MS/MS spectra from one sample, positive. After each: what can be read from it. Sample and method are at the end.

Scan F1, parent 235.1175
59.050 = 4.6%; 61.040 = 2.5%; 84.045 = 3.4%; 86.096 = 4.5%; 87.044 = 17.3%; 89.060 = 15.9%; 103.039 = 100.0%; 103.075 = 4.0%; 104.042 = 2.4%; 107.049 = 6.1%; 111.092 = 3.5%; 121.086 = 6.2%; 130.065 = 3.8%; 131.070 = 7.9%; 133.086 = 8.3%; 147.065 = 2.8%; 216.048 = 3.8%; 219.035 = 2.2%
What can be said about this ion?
Losses from the precursor: C6H10O4 to 89.060. Likely formula C10H18O6 ([M+H]+, ion C10H19O6+). Estimated probability 0.70. It comes off at 2.3 min.
Structure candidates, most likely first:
O=C1COCCOCCOCCOCCO1 as [M+H]+ (in silico) 0.12
O=C(CO)OCCOCCOCCOCCO as [M+H-H2O]+ 0.05
something else 0.83

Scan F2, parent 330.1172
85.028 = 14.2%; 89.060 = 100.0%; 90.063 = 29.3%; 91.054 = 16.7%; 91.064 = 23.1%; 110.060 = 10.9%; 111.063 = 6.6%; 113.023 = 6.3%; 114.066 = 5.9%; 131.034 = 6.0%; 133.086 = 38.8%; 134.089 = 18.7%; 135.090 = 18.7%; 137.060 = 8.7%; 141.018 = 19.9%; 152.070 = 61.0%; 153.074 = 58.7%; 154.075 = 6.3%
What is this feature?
Ion formula probably C14H20NO8+. This scan alone may not settle the call. Estimated probability 0.56. It comes off at 2.2 min.

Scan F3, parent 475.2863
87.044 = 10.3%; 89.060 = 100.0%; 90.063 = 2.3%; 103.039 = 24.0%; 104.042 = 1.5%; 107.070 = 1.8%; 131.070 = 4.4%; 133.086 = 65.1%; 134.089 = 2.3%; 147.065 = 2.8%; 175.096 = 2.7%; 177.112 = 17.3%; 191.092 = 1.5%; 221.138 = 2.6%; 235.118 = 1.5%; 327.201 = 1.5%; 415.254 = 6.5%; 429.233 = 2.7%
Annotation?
[M+NH4]+ of C19H39NO11, probably NC(=O)OCCOCCOCCOCCOCCOCCOCCOCCOCCO. Estimated probability 0.71. It comes off at 2.6 min.
Structure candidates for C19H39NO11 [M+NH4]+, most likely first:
NC(=O)OCCOCCOCCOCCOCCOCCOCCOCCOCCO 0.71
something else 0.29

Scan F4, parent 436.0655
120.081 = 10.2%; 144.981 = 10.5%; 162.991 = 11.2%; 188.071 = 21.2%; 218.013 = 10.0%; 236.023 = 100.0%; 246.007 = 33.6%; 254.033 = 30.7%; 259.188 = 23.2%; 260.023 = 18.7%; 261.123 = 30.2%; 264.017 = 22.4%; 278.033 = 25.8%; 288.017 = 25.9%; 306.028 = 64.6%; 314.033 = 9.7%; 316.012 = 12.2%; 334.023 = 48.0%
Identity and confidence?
Small ions: 120.081 C8H10N+. It comes off at 2.1 min.

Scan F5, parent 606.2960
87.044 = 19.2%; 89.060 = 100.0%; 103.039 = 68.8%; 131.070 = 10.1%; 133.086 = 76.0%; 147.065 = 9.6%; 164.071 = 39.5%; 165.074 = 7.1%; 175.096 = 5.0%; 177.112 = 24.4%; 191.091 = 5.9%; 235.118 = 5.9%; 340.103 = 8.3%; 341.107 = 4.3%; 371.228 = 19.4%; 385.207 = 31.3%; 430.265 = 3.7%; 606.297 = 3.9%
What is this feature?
Small ions: 133.086 C6H13O3+, 103.039 C4H7O3+, 89.060 C4H9O2+. Often a marker: 133.086 (polyethylene glycol unit), 89.060 (polyethylene glycol unit); isomers are possible. Ranked ion formulas (unconfirmed): C24H48NO16+ 0.69. If right, neutral C24H44O16, [M+NH4]+. It comes off at 2.3 min.

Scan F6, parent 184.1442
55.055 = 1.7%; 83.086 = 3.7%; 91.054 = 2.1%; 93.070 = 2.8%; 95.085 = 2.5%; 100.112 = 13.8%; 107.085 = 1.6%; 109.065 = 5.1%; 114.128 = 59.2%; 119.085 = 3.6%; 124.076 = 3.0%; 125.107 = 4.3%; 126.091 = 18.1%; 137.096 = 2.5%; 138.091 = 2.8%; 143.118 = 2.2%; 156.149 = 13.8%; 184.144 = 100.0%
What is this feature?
Losses from the precursor: CO to 156.149. Likely formula C9H17N3O ([M+H]+, ion C9H18N3O+). Estimated probability 0.89. It comes off at 2.4 min.
Structure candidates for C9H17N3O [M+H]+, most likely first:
CCCCCC1C(=O)N=C(N)N1C (in silico) 0.10
2-methylimino-5-pentylimidazolidin-4-one, CCCCCC1NC(=NC)NC1=O 0.04
2-amino-4-hexyl-1,4-dihydroimidazol-5-one, CCCCCCC1N=C(N)NC1=O 0.04
something else 0.82

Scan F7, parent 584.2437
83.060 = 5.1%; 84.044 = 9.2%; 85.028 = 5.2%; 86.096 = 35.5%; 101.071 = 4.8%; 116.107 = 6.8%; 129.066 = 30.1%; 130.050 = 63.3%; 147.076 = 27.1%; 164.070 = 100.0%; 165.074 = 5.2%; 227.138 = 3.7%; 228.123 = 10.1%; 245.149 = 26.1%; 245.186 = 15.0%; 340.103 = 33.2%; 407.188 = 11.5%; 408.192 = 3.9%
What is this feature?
Small ions: 130.050 C5H8NO3+, 129.066 C5H9N2O2+, 86.096 C5H12N+. Often a marker: 86.096 (leucine or isoleucine immonium); isomers are possible. It comes off at 2.3 min.

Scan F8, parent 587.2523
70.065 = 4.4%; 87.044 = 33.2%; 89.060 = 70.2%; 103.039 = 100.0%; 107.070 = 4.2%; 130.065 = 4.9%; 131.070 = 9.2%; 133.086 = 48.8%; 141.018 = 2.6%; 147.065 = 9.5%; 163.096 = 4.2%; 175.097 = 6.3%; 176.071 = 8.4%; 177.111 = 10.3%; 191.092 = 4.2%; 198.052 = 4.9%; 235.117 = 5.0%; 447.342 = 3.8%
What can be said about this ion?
Small ions: 133.086 C6H13O3+, 103.039 C4H7O3+, 89.060 C4H9O2+. Often a marker: 133.086 (polyethylene glycol unit), 89.060 (polyethylene glycol unit); isomers are possible. It comes off at 2.5 min.

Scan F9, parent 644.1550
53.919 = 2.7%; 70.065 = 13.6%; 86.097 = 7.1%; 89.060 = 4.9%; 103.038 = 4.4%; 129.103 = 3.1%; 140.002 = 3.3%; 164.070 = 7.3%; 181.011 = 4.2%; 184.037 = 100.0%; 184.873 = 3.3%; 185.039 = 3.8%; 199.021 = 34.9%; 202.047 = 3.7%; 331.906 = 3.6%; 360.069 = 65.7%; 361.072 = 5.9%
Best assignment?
Small ions: 86.097 C5H12N+, 70.065 C4H8N+. It comes off at 2.4 min.

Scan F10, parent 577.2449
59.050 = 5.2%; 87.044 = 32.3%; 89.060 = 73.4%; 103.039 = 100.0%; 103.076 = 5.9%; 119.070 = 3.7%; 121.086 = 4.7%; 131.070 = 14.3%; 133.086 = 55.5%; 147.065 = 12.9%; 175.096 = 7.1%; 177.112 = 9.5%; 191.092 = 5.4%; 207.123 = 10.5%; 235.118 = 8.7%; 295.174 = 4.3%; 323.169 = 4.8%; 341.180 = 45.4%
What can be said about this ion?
Small ions: 133.086 C6H13O3+, 103.039 C4H7O3+, 89.060 C4H9O2+. Often a marker: 133.086 (polyethylene glycol unit), 89.060 (polyethylene glycol unit); isomers are possible. It comes off at 2.1 min.

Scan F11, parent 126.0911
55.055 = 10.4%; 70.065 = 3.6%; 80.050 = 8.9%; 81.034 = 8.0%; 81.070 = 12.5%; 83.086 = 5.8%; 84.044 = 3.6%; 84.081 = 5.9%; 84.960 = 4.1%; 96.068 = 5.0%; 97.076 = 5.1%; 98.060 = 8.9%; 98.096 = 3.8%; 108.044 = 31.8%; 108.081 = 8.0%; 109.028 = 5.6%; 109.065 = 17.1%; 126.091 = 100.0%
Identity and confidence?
Losses from the precursor: NH3 to 109.065, C2H4 to 98.060, CH3NO to 81.070, C2H6O to 80.050. Ion formula C7H12NO+; adduct and structure open. Estimated probability 0.99. It comes off at 2.1 min.

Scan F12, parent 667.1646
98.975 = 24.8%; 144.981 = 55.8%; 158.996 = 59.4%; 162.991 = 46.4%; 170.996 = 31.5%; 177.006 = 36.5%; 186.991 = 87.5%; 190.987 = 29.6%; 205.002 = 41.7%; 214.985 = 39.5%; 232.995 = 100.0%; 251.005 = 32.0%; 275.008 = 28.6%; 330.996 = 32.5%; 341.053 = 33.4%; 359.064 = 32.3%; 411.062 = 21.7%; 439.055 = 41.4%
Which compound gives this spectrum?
No annotation. It comes off at 2.4 min.

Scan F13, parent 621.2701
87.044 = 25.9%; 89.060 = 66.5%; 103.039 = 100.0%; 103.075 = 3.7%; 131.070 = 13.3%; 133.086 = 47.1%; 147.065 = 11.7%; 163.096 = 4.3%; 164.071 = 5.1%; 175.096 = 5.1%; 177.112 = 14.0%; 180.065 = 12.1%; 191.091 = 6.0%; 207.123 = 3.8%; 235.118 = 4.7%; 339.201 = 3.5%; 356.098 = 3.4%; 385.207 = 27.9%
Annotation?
Small ions: 133.086 C6H13O3+, 103.039 C4H7O3+, 89.060 C4H9O2+. Often a marker: 133.086 (polyethylene glycol unit), 89.060 (polyethylene glycol unit); isomers are possible. Ranked ion formulas (unconfirmed): C23H45N2O17+ 0.26. It comes off at 2.3 min.

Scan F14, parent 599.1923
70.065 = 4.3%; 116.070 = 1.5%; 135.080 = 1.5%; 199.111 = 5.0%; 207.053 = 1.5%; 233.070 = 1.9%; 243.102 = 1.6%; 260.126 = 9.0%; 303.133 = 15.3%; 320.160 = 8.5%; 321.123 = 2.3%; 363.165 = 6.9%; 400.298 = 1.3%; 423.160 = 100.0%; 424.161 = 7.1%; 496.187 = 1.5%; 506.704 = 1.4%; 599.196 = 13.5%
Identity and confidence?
Losses from the precursor: C6H8O6 to 423.160. Ion formula probably C22H40KO16+. Another ion of the same compound would help confirm this. It comes off at 2.4 min.

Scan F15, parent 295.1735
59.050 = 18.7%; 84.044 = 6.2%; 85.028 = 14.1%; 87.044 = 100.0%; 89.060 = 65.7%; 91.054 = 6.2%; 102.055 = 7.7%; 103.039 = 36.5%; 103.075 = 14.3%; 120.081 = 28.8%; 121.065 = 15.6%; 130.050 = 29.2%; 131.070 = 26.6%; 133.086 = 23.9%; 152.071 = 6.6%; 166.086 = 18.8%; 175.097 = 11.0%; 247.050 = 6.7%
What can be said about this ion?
Small ions: 103.039 C4H7O3+, 89.060 C4H9O2+, 87.044 C4H7O2+. Often a marker: 89.060 (polyethylene glycol unit); isomers are possible. It comes off at 2.2 min.

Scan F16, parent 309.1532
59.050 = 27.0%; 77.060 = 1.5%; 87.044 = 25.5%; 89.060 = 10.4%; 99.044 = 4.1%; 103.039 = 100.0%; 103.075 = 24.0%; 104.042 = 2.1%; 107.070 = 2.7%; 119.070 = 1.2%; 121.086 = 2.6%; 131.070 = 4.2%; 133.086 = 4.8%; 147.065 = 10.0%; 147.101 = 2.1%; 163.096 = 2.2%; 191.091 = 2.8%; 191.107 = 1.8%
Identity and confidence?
Ion formula probably C13H25O8+. Estimated probability 0.79. It comes off at 2.2 min.

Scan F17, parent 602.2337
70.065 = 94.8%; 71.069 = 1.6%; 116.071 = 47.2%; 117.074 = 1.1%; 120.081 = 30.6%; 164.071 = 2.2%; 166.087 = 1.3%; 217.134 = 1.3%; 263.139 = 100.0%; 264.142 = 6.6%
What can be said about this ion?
Ion formula probably C29H36N3O11+. Estimated probability 0.66. It comes off at 2.3 min.

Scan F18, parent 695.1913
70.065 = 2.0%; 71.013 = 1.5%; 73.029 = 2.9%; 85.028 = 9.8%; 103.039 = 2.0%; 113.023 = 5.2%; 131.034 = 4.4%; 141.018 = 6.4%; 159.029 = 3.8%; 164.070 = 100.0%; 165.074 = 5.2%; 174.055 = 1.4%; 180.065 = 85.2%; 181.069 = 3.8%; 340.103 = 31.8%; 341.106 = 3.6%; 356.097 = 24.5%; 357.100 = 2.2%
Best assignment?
Small ions: 113.023 C5H5O3+, 85.028 C4H5O2+. Ranked ion formulas (unconfirmed): C30H35N2O17+ 0.24. It comes off at 2.4 min.

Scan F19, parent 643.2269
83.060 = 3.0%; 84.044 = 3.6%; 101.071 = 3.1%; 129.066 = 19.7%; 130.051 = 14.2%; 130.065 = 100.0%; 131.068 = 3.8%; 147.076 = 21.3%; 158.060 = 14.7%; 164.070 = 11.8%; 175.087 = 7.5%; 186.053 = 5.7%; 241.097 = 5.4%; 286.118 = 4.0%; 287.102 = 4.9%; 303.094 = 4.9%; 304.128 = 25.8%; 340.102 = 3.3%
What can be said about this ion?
Small ions: 147.076 C5H11N2O3+, 130.065 C9H8N+, 129.066 C5H9N2O2+. Often a marker: 130.065 (indole methylene); isomers are possible. It comes off at 2.3 min.

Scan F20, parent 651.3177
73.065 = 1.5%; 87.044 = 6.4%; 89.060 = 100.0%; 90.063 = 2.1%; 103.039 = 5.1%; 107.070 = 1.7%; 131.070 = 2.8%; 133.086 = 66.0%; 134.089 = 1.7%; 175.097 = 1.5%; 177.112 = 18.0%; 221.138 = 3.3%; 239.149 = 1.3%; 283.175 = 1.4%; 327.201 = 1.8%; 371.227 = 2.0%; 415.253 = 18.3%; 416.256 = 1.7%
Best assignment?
Small ions: 133.086 C6H13O3+, 89.060 C4H9O2+, 87.044 C4H7O2+. Often a marker: 133.086 (polyethylene glycol unit), 89.060 (polyethylene glycol unit); isomers are possible. Ranked ion formulas (unconfirmed): C25H51N2O17+ 0.23; C37H47O10+ 0.10. It comes off at 2.5 min.

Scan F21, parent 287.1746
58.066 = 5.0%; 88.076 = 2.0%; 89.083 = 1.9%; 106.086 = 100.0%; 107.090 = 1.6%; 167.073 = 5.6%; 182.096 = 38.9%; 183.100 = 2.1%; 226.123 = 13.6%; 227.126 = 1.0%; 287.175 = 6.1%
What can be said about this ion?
Likely formula C17H22N2O2 ([M+H]+, ion C17H23N2O2+). Estimated probability 0.73. It comes off at 2.5 min.
Structure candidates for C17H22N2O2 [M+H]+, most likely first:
CC(OCC[N+](C)(C)[O-])(c1ccccc1)c1ccccn1 0.48
something else 0.52

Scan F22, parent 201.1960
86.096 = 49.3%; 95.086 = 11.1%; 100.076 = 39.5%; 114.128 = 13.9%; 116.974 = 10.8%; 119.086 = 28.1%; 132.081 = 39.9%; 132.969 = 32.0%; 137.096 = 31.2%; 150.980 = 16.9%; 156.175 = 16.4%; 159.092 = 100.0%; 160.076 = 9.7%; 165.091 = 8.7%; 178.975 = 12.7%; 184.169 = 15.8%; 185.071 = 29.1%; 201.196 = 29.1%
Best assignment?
Losses from the precursor: NH3 to 184.169, CH3NO to 156.175. Ion formula probably C11H25N2O+. The call may need more than this one scan. Much of the strong signal is not assigned to this ion. It comes off at 2.3 min.

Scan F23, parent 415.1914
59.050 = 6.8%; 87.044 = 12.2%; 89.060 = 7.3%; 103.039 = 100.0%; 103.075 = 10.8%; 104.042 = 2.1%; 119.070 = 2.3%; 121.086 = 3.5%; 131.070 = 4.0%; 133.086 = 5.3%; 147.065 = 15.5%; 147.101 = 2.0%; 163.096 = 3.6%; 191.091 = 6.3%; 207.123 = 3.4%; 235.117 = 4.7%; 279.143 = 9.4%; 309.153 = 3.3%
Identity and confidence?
Small ions: 103.075 C5H11O2+, 103.039 C4H7O3+, 87.044 C4H7O2+. Ranked ion formulas (unconfirmed): C15H31N2O11+ 0.30. It comes off at 2.2 min.

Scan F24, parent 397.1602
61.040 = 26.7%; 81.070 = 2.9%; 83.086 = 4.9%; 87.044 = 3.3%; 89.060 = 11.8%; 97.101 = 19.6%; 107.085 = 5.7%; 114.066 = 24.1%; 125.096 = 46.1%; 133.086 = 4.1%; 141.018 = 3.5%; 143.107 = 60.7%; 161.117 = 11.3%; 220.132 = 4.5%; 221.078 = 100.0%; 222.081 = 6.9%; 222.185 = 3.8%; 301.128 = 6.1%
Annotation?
Small ions: 143.107 C8H15O2+, 125.096 C8H13O+, 114.066 C4H8N3O+. It comes off at 2.6 min.

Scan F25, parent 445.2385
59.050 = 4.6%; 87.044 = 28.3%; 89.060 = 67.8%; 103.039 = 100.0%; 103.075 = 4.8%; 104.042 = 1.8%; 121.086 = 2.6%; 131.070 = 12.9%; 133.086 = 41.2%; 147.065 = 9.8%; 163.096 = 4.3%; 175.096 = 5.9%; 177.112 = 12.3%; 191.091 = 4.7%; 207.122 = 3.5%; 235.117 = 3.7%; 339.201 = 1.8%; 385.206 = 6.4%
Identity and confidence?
Small ions: 133.086 C6H13O3+, 103.039 C4H7O3+, 89.060 C4H9O2+. Often a marker: 133.086 (polyethylene glycol unit), 89.060 (polyethylene glycol unit); isomers are possible. It comes off at 2.4 min.

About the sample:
Species: Homo sapiens
MS platform: Q Exactive
Material: urine
Clinical group: no diabetes, overweight
Method: C18 RP-UHPLC, positive mode, Q Exactive
Data set: IIN - Seed Urine Data
Tags: Urine, Diabetes, Human
MassIVE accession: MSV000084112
